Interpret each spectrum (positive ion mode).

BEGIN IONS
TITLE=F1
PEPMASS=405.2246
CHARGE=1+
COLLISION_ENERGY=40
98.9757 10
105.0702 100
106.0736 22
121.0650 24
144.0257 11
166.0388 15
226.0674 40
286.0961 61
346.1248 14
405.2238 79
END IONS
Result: Best ion formula, uncertain: C21H34NaO6+. This scan alone may not settle the call. The spectrum may be mixed. Observed at 383 s.

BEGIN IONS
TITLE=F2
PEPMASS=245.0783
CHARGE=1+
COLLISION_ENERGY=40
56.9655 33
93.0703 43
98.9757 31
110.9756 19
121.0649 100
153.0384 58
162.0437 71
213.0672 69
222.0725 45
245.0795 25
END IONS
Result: By mass alone: 121.0649 C8H9O+, 93.0703 C7H9+. Formula: undetermined. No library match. The spectrum may be mixed. Observed at 383 s.

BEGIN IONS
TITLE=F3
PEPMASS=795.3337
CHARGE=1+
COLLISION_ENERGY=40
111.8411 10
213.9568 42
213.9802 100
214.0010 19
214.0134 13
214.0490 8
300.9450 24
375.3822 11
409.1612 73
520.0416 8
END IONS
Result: Ion formula C44H52NaO12+; adduct and structure open. Another ion of the same compound would help confirm this. Observed at 383 s.

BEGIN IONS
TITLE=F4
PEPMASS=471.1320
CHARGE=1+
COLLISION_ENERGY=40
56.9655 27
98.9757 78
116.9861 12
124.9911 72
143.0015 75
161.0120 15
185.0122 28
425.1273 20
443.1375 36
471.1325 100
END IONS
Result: Precursor loses CO to 443.1375, CH2O2 to 425.1273. Formula: undetermined. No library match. Observed at 383 s.

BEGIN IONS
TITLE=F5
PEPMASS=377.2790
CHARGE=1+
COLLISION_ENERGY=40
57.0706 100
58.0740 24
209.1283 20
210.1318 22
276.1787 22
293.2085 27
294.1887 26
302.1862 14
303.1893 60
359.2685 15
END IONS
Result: Ion formula C22H37N2O3+; adduct and structure open. Another ion of the same compound would help confirm this. The spectrum may be mixed. Observed at 384 s.

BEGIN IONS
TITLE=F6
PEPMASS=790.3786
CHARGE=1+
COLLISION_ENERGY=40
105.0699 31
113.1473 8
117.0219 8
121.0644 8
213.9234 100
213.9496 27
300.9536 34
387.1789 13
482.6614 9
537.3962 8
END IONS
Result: Best ion formula, uncertain: C44H56NO12+. Another ion of the same compound would help confirm this. Some main peaks are unassigned, so the spectrum may be mixed. Observed at 384 s.

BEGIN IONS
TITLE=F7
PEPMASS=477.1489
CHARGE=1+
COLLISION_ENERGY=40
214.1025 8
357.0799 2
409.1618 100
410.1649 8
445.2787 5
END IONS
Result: Tentative formulas, best first: C23H26FN2O6S+ (score 0.23, explains 91%). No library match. Observed at 384 s.

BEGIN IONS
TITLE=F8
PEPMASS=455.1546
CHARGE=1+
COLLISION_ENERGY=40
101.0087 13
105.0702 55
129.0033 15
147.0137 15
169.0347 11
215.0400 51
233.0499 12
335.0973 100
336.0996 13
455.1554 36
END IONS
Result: By mass alone: 105.0702 C8H9+. Formula: undetermined. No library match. Observed at 384 s.

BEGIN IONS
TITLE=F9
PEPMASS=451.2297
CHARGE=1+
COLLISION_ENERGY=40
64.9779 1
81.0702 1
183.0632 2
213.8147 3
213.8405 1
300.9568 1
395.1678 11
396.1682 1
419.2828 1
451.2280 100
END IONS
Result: Precursor loses C4H8 to 395.1678. By mass alone: 81.0702 C6H9+. Formula: undetermined. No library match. Observed at 384 s.

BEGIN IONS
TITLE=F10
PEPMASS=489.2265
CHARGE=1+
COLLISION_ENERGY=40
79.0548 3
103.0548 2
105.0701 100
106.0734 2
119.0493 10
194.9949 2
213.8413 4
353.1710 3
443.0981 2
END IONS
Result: By mass alone: 105.0701 C8H9+. Tentative formulas, best first: C22H37N2O8S+ (score 0.13, explains 74%). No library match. Observed at 384 s.

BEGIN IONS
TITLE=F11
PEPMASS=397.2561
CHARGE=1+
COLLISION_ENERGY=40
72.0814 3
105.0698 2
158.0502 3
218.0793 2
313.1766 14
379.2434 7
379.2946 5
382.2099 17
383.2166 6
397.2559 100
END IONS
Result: By mass alone: 105.0698 C8H9+, 72.0814 C4H10N+. Formula: undetermined. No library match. Observed at 384 s.

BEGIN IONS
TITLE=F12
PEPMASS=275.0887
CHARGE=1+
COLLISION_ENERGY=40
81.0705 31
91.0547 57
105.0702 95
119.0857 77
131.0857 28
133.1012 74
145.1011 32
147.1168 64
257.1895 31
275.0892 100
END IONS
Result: C13H16NaO5+; most likely C13H16O5 as [M+Na]+. No structure assigned. Confidence 0.75. The spectrum may be mixed. Observed at 385 s.
Peak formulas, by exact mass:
- m/z 81.0705 C6H9+ loss of C7H7NaO5
- m/z 91.0547 C7H7+ loss of C6H9NaO5
- m/z 105.0702 C8H9+ loss of C5H7NaO5
- m/z 119.0857 C9H11+ loss of C4H5NaO5
- m/z 131.0857 C10H11+ loss of C3H5NaO5
- m/z 133.1012 C10H13+ loss of C3H3NaO5
- m/z 145.1011 C11H13+ loss of C2H3NaO5
- m/z 147.1168 C11H15+ loss of C2HNaO5
- m/z 275.0892 C13H16NaO5+ precursor

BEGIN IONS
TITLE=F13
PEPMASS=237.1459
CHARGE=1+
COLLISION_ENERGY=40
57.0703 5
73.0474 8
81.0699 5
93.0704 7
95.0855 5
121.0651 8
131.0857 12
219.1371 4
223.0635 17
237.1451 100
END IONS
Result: Precursor loses H2O to 219.1371. By mass alone: 95.0855 C7H11+, 81.0699 C6H9+, 57.0703 C4H9+. Formula: undetermined. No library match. Observed at 385 s.

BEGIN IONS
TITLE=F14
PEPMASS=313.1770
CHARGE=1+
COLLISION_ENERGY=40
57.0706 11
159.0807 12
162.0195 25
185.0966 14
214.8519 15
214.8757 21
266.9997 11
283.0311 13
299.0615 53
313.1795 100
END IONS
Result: Reads as siloxane background ion. This scan alone may not settle the call. Confidence 0.93. Observed at 385 s.

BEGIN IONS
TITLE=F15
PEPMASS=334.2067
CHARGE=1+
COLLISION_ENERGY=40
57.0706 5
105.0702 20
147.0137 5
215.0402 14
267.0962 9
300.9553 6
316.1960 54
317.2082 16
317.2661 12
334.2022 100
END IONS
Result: Precursor loses H2O to 316.1960. By mass alone: 105.0702 C8H9+, 57.0706 C4H9+. Formula: undetermined. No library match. Observed at 385 s.

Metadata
Sample origin: Triticum aestivum
MS platform: Thermo Q Exactive HF-X Orbitrap
Extract: 80% methanol
Material: grain
Strain: Zhoumai 22
Method: positive polarity, C18
This injection: sample source: wheat grains; cultivar: ZM22
Data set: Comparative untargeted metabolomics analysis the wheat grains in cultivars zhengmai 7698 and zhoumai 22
